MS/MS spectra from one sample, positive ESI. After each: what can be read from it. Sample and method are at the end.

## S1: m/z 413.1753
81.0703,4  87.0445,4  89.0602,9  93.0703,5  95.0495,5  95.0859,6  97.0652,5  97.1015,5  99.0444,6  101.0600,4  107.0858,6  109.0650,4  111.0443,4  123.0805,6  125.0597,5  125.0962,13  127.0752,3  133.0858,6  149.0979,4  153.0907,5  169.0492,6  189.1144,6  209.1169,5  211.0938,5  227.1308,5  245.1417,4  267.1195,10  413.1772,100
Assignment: Mass differences fit C6H10O4 to 267.1195. Fragments with one fitting formula: 125.0597 C7H9O2+, 123.0805 C8H11O+, 111.0443 C6H7O2+, 109.0650 C7H9O+, 107.0858 C8H11+, 101.0600 C5H9O2+, 99.0444 C5H7O2+, 97.1015 C7H13+, 97.0652 C6H9O+, 95.0859 C7H11+, 95.0495 C6H7O+, 93.0703 C7H9+, 89.0602 C4H9O2+, 87.0445 C4H7O2+, 81.0703 C6H9+. Ranked ion formulas (unconfirmed): C15H29N2O11+, score 0.22. Eluted at 3.4 min.

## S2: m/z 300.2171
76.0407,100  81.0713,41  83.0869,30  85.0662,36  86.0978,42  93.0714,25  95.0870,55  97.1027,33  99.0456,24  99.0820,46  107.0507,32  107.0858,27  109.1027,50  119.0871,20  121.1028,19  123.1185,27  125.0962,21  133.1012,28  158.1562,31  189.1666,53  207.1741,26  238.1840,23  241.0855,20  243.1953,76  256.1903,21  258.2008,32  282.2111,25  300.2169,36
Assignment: Ion formula C16H30NO4+; adduct and structure open. This ion alone may not settle the call. Eluted at 3.4 min.

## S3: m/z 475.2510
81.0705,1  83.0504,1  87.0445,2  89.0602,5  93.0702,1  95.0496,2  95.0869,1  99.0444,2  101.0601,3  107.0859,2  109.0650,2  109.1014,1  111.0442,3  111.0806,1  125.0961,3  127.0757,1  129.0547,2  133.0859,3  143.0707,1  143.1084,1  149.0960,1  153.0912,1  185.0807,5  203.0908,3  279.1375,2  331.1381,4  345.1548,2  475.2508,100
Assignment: Fragments with one fitting formula: 143.0707 C7H11O3+, 129.0547 C6H9O3+, 127.0757 C7H11O2+, 111.0806 C7H11O+, 111.0442 C6H7O2+, 109.1014 C8H13+, 109.0650 C7H9O+, 107.0859 C8H11+, 101.0601 C5H9O2+, 99.0444 C5H7O2+, 95.0496 C6H7O+, 93.0702 C7H9+, 89.0602 C4H9O2+, 87.0445 C4H7O2+, 81.0705 C6H9+. Eluted at 3.4 min.

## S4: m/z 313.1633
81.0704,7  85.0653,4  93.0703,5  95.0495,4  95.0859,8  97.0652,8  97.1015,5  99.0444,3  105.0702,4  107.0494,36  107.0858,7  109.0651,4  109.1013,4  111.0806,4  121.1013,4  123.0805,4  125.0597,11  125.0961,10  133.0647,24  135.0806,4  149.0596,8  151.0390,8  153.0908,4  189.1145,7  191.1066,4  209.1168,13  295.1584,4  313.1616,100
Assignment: Fragments with one fitting formula: 135.0806 C9H11O+, 125.0597 C7H9O2+, 123.0805 C8H11O+, 121.1013 C9H13+, 111.0806 C7H11O+, 109.1013 C8H13+, 109.0651 C7H9O+, 107.0858 C8H11+, 107.0494 C7H7O+, 105.0702 C8H9+, 99.0444 C5H7O2+, 97.1015 C7H13+, 97.0652 C6H9O+, 95.0859 C7H11+, 95.0495 C6H7O+, 93.0703 C7H9+, 85.0653 C5H9O+, 81.0704 C6H9+. Ranked ion formulas (unconfirmed): C16H25O6+, score 0.32. Eluted at 3.4 min.

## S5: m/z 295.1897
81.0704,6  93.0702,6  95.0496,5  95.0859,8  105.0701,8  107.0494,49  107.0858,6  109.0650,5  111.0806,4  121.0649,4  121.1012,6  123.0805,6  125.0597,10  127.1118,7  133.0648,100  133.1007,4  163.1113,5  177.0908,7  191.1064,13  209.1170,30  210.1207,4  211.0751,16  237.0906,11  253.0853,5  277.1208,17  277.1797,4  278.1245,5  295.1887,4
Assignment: C17H27O4+; most likely C17H26O4 as [M+H]+. No structure assigned. Estimated probability 0.84. Eluted at 3.4 min.
Peak assignments: 81.0704: C6H9+ | 93.0702: C7H9+ | 95.0496: C6H7O+ | 95.0859: C7H11+ | 105.0701: C8H9+ | 107.0494: C7H7O+ | 107.0858: C8H11+ | 109.0650: C7H9O+ | 111.0806: C7H11O+ | 121.0649: C8H9O+ | 121.1012: C9H13+ | 123.0805: C8H11O+ | 125.0597: C7H9O2+ | 127.1118: C8H15O+ | 133.0648: C9H9O+ | 163.1113: C11H15O+ | 177.0908: C11H13O2+ | 191.1064: C12H15O2+ | 209.1170: C12H17O3+ | 277.1797: C17H25O3+ | 295.1887: C17H27O4+ precursor

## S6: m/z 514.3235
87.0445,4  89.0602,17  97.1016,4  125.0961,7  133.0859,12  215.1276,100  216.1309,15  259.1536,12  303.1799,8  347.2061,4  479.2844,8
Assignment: C23H48NO11+; most likely C23H44O11 as [M+NH4]+. No structure assigned. Estimated probability 0.80. Eluted at 3.4 min.
Peak assignments: 89.0602: C4H9O2+ | 97.1016: C7H13+ | 215.1276: C11H19O4+ | 259.1536: C13H23O5+ | 479.2844: C23H43O10+

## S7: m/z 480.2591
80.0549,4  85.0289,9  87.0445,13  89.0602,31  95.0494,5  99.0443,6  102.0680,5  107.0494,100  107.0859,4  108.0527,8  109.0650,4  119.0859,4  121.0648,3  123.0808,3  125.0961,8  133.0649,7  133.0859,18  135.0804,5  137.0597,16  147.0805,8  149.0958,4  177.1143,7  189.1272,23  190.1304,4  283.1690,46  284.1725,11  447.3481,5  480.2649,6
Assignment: [M+NH4]+ of C25H34O8; probably OCC1OC(OC(CCCCc2ccc(O)cc2)CCc2ccc(O)cc2)C(O)C(O)C1O or a near isomer. Class: Diarylheptanoids. Estimated probability 0.75. Eluted at 3.4 min.
Peak assignments: 85.0289: C4H5O2+ | 87.0445: C4H7O2+ | 89.0602: C4H9O2+ | 95.0494: C6H7O+ | 99.0443: C5H7O2+ | 107.0494: C7H7O+ | 107.0859: C8H11+ | 109.0650: C7H9O+ | 133.0649: C9H9O+ | 135.0804: C9H11O+ | 137.0597: C8H9O2+ | 147.0805: C10H11O+ | 149.0958: C10H13O+ | 189.1272: C13H17O+ | 283.1690: C19H23O2+ | 480.2649: C25H38NO8+ precursor
Structure candidates for C25H34O8 [M+NH4]+, most likely first: OCC1OC(OC(CCCCc2ccc(O)cc2)CCc2ccc(O)cc2)C(O)C(O)C1O (0.75) | OCC1OC(Oc2ccc(CCCCC(O)CCc3ccc(O)cc3)cc2)C(O)C(O)C1O (0.07) | other (0.18)

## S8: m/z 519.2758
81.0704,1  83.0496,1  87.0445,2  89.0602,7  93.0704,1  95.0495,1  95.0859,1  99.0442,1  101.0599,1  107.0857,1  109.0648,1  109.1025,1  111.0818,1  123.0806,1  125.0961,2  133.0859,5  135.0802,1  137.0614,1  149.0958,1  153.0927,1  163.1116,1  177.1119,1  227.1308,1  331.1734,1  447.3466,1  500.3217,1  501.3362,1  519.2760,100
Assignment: Fragments with one fitting formula: 123.0806 C8H11O+, 109.0648 C7H9O+, 107.0857 C8H11+, 101.0599 C5H9O2+, 99.0442 C5H7O2+, 95.0859 C7H11+, 95.0495 C6H7O+, 93.0704 C7H9+, 89.0602 C4H9O2+, 87.0445 C4H7O2+, 83.0496 C5H7O+, 81.0704 C6H9+. Eluted at 3.4 min.

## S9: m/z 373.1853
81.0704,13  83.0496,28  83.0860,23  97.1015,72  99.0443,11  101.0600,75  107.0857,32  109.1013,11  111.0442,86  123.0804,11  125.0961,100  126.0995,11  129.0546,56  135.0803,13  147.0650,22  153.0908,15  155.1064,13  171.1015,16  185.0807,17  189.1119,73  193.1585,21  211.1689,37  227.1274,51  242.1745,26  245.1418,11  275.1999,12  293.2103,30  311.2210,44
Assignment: Mass differences fit C6H10O4 to 227.1274. Ranked ion formulas (unconfirmed): C18H29O8+, score 0.82. Top candidate: [M+H]+ of C18H28O8. Under C18H29O8+: fragment formulas: 227.1274 C12H19O4+, 211.1689 C13H23O2+, 193.1585 C13H21O+, 189.1119 C9H17O4+, 185.0807 C9H13O4+, 171.1015 C9H15O3+, 155.1064 C9H15O2+, 153.0908 C9H13O2+, 147.0650 C6H11O4+, 135.0803 C9H11O+, 129.0546 C6H9O3+, 123.0804 C8H11O+, 111.0442 C6H7O2+, 109.1013 C8H13+, 107.0857 C8H11+, 101.0600 C5H9O2+, 99.0443 C5H7O2+, 97.1015 C7H13+, 83.0860 C6H11+, 83.0496 C5H7O+, 81.0704 C6H9+. Eluted at 3.4 min.

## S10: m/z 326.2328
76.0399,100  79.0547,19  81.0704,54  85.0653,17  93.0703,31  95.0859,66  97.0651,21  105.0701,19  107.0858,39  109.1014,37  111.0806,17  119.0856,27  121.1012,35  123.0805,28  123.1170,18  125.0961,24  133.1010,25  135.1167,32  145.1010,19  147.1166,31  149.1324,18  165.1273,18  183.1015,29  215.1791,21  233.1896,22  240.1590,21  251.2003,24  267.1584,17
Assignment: Ion formula probably C18H32NO4+. A better scan would help confirm this. Estimated probability 0.86. Eluted at 3.4 min.
Peak assignments: 76.0399: C2H6NO2+ | 79.0547: C6H7+ | 81.0704: C6H9+ | 85.0653: C5H9O+ | 93.0703: C7H9+ | 95.0859: C7H11+ | 97.0651: C6H9O+ | 105.0701: C8H9+ | 107.0858: C8H11+ | 109.1014: C8H13+ | 111.0806: C7H11O+ | 119.0856: C9H11+ | 121.1012: C9H13+ | 123.0805: C8H11O+ | 123.1170: C9H15+ | 135.1167: C10H15+ | 145.1010: C11H13+ | 147.1166: C11H15+ | 149.1324: C11H17+ | 165.1273: C11H17O+ | 183.1015: C10H15O3+ | 215.1791: C16H23+ | 233.1896: C16H25O+ | 240.1590: C13H22NO3+ | 251.2003: C16H27O2+ | 267.1584: C15H23O4+

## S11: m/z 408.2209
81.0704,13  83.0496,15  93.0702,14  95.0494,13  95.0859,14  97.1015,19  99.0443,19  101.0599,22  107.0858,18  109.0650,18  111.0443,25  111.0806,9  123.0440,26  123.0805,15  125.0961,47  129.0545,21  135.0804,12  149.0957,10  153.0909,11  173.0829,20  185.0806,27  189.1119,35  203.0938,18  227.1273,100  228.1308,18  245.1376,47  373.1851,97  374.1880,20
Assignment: Ion formula probably C18H34NO9+. Eluted at 3.4 min.
Peak assignments: 81.0704: C6H9+ | 83.0496: C5H7O+ | 93.0702: C7H9+ | 95.0494: C6H7O+ | 95.0859: C7H11+ | 97.1015: C7H13+ | 99.0443: C5H7O2+ | 101.0599: C5H9O2+ | 107.0858: C8H11+ | 109.0650: C7H9O+ | 111.0443: C6H7O2+ | 111.0806: C7H11O+ | 123.0440: C7H7O2+ | 123.0805: C8H11O+ | 129.0545: C6H9O3+ | 135.0804: C9H11O+ | 149.0957: C10H13O+ | 153.0909: C9H13O2+ | 173.0829: C11H11NO+• | 185.0806: C9H13O4+ | 189.1119: C9H17O4+ | 203.0938: C12H13NO2+• | 227.1273: C12H19O4+ | 373.1851: C18H29O8+

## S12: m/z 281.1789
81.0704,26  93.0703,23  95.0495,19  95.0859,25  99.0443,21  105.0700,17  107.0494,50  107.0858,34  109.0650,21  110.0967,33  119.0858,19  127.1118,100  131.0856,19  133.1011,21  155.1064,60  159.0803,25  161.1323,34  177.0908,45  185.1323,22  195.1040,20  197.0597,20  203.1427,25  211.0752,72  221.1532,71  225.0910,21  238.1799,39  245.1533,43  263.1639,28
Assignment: Fragments with one fitting formula: 161.1323 C12H17+, 131.0856 C10H11+, 119.0858 C9H11+, 110.0967 C7H12N+, 107.0858 C8H11+, 105.0700 C8H9+, 95.0859 C7H11+, 93.0703 C7H9+, 81.0704 C6H9+. Eluted at 3.4 min.

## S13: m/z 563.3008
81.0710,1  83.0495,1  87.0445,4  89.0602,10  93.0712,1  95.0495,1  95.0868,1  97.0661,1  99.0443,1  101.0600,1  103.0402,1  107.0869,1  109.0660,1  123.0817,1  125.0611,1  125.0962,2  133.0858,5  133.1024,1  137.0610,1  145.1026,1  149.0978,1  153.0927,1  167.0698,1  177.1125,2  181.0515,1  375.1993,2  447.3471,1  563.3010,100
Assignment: Fragments with one fitting formula: 101.0600 C5H9O2+, 99.0443 C5H7O2+, 95.0495 C6H7O+, 89.0602 C4H9O2+, 87.0445 C4H7O2+, 83.0495 C5H7O+. Eluted at 3.5 min.

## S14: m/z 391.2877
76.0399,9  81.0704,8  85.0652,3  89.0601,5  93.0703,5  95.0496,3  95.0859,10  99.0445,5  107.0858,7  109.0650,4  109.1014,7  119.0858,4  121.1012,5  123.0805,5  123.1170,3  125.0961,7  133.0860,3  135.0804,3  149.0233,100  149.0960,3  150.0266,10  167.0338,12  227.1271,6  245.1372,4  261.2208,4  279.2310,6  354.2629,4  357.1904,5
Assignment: Fragments with one fitting formula: 121.1012 C9H13+, 109.1014 C8H13+, 107.0858 C8H11+, 95.0859 C7H11+, 93.0703 C7H9+, 81.0704 C6H9+, 76.0399 C2H6NO2+. Ranked ion formulas (unconfirmed): C21H43O4S+, score 0.22. Eluted at 3.5 min.

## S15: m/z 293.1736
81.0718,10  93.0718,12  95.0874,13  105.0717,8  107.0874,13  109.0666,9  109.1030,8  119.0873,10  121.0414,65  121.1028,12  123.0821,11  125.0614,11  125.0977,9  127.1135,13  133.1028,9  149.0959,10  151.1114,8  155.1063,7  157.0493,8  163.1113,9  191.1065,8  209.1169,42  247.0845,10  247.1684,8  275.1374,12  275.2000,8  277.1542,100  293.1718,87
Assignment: Unknown. Eluted at 3.5 min.

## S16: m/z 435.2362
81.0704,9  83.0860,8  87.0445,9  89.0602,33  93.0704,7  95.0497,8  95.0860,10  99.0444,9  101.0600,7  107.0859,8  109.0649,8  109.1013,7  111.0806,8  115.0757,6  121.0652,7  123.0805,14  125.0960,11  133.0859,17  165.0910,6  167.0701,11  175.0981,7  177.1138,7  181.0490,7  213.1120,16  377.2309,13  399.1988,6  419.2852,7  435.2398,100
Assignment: Ion formula probably C24H35O7+. Estimated probability 0.78. Eluted at 3.5 min.
Peak assignments: 81.0704: C6H9+ | 83.0860: C6H11+ | 87.0445: C4H7O2+ | 93.0704: C7H9+ | 95.0497: C6H7O+ | 95.0860: C7H11+ | 99.0444: C5H7O2+ | 101.0600: C5H9O2+ | 107.0859: C8H11+ | 109.0649: C7H9O+ | 109.1013: C8H13+ | 111.0806: C7H11O+ | 115.0757: C6H11O2+ | 121.0652: C8H9O+ | 123.0805: C8H11O+ | 165.0910: C10H13O2+ | 167.0701: C9H11O3+ | 181.0490: C9H9O4+ | 213.1120: C11H17O4+ | 435.2398: C24H35O7+ precursor

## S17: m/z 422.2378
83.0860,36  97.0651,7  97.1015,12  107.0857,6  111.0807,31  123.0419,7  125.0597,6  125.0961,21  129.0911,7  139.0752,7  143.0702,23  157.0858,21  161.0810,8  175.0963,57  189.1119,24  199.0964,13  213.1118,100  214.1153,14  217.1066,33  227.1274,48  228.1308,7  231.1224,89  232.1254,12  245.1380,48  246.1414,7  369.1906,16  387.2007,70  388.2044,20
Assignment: Ion formula probably C19H36NO9+. Eluted at 3.5 min.
Peak assignments: 83.0860: C6H11+ | 97.0651: C6H9O+ | 97.1015: C7H13+ | 107.0857: C8H11+ | 111.0807: C7H11O+ | 125.0597: C7H9O2+ | 129.0911: C7H13O2+ | 139.0752: C8H11O2+ | 143.0702: C7H11O3+ | 157.0858: C8H13O3+ | 161.0810: C7H13O4+ | 175.0963: C8H15O4+ | 189.1119: C9H17O4+ | 199.0964: C10H15O4+ | 213.1118: C11H17O4+ | 217.1066: C10H17O5+ | 227.1274: C12H19O4+ | 231.1224: C11H19O5+ | 245.1380: C12H21O5+ | 369.1906: C19H29O7+ | 387.2007: C19H31O8+

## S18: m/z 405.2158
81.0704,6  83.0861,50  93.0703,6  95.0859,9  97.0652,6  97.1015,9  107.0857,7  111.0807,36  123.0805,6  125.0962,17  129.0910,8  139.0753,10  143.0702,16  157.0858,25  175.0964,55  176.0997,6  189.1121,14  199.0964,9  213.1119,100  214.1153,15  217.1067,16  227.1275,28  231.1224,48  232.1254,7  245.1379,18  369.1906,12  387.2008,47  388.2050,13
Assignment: Fragments with one fitting formula: 129.0910 C7H13O2+, 123.0805 C8H11O+, 111.0807 C7H11O+, 107.0857 C8H11+, 97.1015 C7H13+, 97.0652 C6H9O+, 95.0859 C7H11+, 93.0703 C7H9+, 83.0861 C6H11+, 81.0704 C6H9+. Eluted at 3.5 min.

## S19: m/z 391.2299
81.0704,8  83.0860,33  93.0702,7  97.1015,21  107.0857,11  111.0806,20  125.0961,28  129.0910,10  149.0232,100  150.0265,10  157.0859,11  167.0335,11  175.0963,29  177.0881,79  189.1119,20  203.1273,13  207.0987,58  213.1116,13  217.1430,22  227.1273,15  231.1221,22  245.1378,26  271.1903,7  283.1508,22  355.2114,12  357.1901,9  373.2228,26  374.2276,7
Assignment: Likely Hexa(methoxymethyl)melamine, COCN(COC)c1nc(N(COC)COC)nc(N(COC)COC)n1 (C15H30N6O6, [M+H]+). Class: Organonitrogen compounds. A better scan would help confirm this. Estimated probability 0.87. Eluted at 3.6 min.
Peak assignments: 81.0704: C6H9+ | 83.0860: C6H11+ | 93.0702: C7H9+ | 97.1015: C7H13+ | 107.0857: C8H11+ | 111.0806: C7H11O+ | 129.0910: C7H13O2+ | 149.0232: C8H5O3+ | 157.0859: C8H13O3+ | 167.0335: C8H7O4+ | 175.0963: C8H15O4+ | 189.1119: C9H17O4+ | 203.1273: C10H19O4+ | 213.1116: C11H17O4+ | 217.1430: C11H21O4+ | 357.1901: C14H25N6O5+
Structure candidates for C15H30N6O6 [M+H]+, most likely first: Hexa(methoxymethyl)melamine, COCN(COC)c1nc(N(COC)COC)nc(N(COC)COC)n1 (0.87) | other (0.13)

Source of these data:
Listed for the study as a whole: Homo sapiens, environmental samples
MS platform: Orbitrap (Q-Exactive)
Preparation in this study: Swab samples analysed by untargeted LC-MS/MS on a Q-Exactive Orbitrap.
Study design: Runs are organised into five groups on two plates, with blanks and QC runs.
Material: swab
Accession: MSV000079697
